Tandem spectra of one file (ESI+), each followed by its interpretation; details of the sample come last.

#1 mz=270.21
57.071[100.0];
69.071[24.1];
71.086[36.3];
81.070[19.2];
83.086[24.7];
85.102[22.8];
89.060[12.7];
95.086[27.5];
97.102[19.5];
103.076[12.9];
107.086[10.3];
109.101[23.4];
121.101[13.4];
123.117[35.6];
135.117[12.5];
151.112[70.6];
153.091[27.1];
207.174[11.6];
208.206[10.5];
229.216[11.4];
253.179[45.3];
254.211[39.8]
By mass alone: 69.071 C5H9+, 57.071 C4H9+. Retention 23.4 min.

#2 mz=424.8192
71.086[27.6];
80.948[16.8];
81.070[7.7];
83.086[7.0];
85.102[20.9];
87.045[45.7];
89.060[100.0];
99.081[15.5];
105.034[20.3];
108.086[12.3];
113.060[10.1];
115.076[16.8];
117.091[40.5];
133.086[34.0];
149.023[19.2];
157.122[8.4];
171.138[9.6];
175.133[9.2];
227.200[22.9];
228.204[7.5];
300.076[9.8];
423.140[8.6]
By mass alone: 117.091 C6H13O2+, 115.076 C6H11O2+, 113.060 C6H9O2+, 99.081 C6H11O+, 89.060 C4H9O2+, 87.045 C4H7O2+, 85.102 C6H13+, 83.086 C6H11+, 81.070 C6H9+, 71.086 C5H11+. Possible markers: 89.060 (polyethylene glycol unit). Retention 23.4 min.

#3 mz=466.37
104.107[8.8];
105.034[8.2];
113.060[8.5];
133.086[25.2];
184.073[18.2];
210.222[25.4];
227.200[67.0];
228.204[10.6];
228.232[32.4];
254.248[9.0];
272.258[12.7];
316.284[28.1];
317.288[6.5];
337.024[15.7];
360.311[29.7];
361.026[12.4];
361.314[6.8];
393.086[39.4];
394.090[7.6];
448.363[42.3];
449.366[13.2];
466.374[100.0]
By mass alone: 113.060 C6H9O2+, 104.107 C5H14NO+. Retention 23.4 min.

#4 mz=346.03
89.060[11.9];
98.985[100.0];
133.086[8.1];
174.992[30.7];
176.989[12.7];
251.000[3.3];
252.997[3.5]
By mass alone: 89.060 C4H9O2+. Retention 23.4 min.

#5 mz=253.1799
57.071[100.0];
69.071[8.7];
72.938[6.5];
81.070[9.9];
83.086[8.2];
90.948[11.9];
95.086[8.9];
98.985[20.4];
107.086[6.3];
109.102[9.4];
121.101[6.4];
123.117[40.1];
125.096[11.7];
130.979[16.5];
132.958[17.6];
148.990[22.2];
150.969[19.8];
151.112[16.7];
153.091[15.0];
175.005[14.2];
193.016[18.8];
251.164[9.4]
By mass alone: 125.096 C8H13O+, 123.117 C9H15+, 121.101 C9H13+, 109.102 C8H13+, 107.086 C8H11+, 95.086 C7H11+, 83.086 C6H11+, 81.070 C6H9+, 69.071 C5H9+, 57.071 C4H9+. Retention 23.4 min.

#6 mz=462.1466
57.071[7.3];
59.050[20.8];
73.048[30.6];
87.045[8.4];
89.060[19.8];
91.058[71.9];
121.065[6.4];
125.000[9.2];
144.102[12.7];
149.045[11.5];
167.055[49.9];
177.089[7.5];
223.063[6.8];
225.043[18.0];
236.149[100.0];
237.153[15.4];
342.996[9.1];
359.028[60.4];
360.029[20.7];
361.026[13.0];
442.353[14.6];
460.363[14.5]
By mass alone: 121.065 C8H9O+, 89.060 C4H9O2+, 87.045 C4H7O2+, 59.050 C3H7O+. Possible markers: 89.060 (polyethylene glycol unit). Retention 23.4 min.

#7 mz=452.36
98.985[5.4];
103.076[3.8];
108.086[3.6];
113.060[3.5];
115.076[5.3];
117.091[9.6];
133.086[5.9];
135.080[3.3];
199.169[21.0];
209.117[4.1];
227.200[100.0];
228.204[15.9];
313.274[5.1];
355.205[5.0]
By mass alone: 117.091 C6H13O2+, 115.076 C6H11O2+. Retention 23.4 min.

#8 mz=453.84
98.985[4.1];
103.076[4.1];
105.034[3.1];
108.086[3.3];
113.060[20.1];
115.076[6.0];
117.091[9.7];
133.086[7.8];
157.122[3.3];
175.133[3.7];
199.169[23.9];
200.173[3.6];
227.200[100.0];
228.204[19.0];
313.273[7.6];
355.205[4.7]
By mass alone: 117.091 C6H13O2+, 115.076 C6H11O2+, 113.060 C6H9O2+. Retention 23.4 min.

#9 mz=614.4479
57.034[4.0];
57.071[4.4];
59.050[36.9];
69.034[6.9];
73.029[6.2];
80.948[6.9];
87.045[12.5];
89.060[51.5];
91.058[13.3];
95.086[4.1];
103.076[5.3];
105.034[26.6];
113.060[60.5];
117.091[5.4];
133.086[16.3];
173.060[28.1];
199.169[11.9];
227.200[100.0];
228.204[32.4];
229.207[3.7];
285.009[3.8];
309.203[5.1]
By mass alone: 117.091 C6H13O2+, 113.060 C6H9O2+, 103.076 C5H11O2+, 89.060 C4H9O2+, 87.045 C4H7O2+, 73.029 C3H5O2+, 69.034 C4H5O+, 59.050 C3H7O+. Possible markers: 89.060 (polyethylene glycol unit). Retention 23.4 min.

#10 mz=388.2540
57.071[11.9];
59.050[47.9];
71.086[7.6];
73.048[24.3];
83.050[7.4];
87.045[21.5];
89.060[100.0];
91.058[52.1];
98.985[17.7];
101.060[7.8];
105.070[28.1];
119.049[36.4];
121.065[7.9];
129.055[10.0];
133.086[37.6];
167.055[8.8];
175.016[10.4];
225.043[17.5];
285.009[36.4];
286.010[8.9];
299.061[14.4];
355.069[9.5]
By mass alone: 121.065 C8H9O+, 105.070 C8H9+, 101.060 C5H9O2+, 89.060 C4H9O2+, 87.045 C4H7O2+, 83.050 C5H7O+, 71.086 C5H11+, 59.050 C3H7O+, 57.071 C4H9+. Possible markers: 89.060 (polyethylene glycol unit). Retention 23.5 min.

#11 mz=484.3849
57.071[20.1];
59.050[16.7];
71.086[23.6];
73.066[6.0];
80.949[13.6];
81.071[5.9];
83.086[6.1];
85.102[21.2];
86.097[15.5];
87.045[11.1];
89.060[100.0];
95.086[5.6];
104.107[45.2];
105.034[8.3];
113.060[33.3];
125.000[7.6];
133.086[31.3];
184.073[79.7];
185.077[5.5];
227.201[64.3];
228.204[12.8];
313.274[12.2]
By mass alone: 113.060 C6H9O2+, 104.107 C5H14NO+, 95.086 C7H11+, 89.060 C4H9O2+, 87.045 C4H7O2+, 86.097 C5H12N+, 85.102 C6H13+, 83.086 C6H11+, 81.071 C6H9+, 73.066 C4H9O+, 71.086 C5H11+, 59.050 C3H7O+. Possible markers: 104.107 (choline), 89.060 (polyethylene glycol unit). Retention 23.5 min.

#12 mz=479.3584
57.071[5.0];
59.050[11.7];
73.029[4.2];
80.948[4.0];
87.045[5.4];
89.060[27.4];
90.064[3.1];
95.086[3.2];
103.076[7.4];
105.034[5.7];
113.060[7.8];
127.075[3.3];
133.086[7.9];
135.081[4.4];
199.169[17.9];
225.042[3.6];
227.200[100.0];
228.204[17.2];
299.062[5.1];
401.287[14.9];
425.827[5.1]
By mass alone: 113.060 C6H9O2+, 103.076 C5H11O2+, 89.060 C4H9O2+, 87.045 C4H7O2+, 59.050 C3H7O+. Possible markers: 89.060 (polyethylene glycol unit). Retention 23.5 min.

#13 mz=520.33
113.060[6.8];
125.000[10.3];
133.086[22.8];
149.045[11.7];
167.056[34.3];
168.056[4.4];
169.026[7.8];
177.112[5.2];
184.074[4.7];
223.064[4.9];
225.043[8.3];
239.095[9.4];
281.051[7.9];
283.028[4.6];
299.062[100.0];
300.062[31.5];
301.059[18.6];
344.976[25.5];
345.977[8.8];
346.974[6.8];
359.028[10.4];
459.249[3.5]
Reads as siloxane background ion. Retention 23.5 min.

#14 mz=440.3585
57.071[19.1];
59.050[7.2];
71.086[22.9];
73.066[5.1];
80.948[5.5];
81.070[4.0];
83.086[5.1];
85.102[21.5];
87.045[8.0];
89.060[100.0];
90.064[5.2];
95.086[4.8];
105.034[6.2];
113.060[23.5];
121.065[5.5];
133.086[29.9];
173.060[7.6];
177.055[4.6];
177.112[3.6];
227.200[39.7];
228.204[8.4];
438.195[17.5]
By mass alone: 121.065 C8H9O+, 113.060 C6H9O2+, 89.060 C4H9O2+, 87.045 C4H7O2+, 85.102 C6H13+, 83.086 C6H11+, 73.066 C4H9O+, 71.086 C5H11+, 59.050 C3H7O+. Possible markers: 89.060 (polyethylene glycol unit). Retention 23.5 min.

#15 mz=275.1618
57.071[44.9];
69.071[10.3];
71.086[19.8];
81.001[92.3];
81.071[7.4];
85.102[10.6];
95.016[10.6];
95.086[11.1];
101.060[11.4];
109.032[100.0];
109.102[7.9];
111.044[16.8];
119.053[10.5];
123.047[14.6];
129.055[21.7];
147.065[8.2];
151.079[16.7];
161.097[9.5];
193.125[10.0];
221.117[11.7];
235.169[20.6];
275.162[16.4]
By mass alone: 129.055 C6H9O3+, 111.044 C6H7O2+, 109.102 C8H13+, 101.060 C5H9O2+, 95.086 C7H11+, 85.102 C6H13+, 81.071 C6H9+, 71.086 C5H11+, 69.071 C5H9+. Retention 23.5 min.

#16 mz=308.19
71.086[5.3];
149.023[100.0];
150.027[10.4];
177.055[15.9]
By mass alone: 71.086 C5H11+. Retention 23.5 min.

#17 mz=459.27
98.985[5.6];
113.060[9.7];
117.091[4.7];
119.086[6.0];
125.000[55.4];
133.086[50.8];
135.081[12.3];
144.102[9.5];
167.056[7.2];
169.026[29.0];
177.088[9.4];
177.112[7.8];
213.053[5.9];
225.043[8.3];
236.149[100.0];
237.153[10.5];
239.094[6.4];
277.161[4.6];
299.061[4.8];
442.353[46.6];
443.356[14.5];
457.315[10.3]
By mass alone: 119.086 C9H11+, 113.060 C6H9O2+. Retention 23.5 min.

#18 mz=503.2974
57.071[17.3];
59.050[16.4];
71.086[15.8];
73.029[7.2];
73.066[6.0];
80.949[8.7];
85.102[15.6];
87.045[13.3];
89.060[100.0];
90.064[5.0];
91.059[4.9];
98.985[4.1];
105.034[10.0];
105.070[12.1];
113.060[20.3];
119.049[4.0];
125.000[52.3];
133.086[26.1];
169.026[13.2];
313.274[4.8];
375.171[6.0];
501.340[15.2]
By mass alone: 113.060 C6H9O2+, 105.070 C8H9+, 89.060 C4H9O2+, 87.045 C4H7O2+, 85.102 C6H13+, 73.066 C4H9O+, 73.029 C3H5O2+, 71.086 C5H11+, 59.050 C3H7O+. Possible markers: 89.060 (polyethylene glycol unit). Retention 23.5 min.

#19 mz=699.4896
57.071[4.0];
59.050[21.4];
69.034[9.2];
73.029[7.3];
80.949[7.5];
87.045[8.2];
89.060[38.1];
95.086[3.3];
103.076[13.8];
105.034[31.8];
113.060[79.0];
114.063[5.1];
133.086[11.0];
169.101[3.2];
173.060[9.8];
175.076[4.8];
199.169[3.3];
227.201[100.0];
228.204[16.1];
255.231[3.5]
By mass alone: 113.060 C6H9O2+, 103.076 C5H11O2+, 89.060 C4H9O2+, 87.045 C4H7O2+, 73.029 C3H5O2+, 69.034 C4H5O+, 59.050 C3H7O+. Possible markers: 89.060 (polyethylene glycol unit). Retention 23.5 min.

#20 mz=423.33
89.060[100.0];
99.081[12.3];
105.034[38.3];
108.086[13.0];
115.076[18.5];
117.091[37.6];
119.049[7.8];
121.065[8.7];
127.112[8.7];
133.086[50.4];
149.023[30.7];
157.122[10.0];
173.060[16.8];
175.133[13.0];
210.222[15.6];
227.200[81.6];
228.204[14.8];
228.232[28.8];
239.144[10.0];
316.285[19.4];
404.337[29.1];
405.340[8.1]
By mass alone: 127.112 C8H15O+, 121.065 C8H9O+, 117.091 C6H13O2+, 115.076 C6H11O2+, 99.081 C6H11O+, 89.060 C4H9O2+. Possible markers: 89.060 (polyethylene glycol unit). Retention 23.5 min.

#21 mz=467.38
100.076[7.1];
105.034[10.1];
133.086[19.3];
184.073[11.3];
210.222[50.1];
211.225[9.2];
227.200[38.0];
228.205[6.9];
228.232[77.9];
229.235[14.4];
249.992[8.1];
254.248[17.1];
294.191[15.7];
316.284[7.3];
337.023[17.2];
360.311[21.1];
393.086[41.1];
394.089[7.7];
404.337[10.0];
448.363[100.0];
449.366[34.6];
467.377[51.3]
By mass alone: 100.076 C5H10NO+. Retention 23.5 min.

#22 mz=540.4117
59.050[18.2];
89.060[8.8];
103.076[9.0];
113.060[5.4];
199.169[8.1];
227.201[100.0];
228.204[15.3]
By mass alone: 113.060 C6H9O2+, 103.076 C5H11O2+, 89.060 C4H9O2+, 59.050 C3H7O+. Retention 23.6 min.

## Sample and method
Organism: Entotheonella (enriched from Theonella swinhoei)
Mass spectrometer: Q Exactive
Dataset: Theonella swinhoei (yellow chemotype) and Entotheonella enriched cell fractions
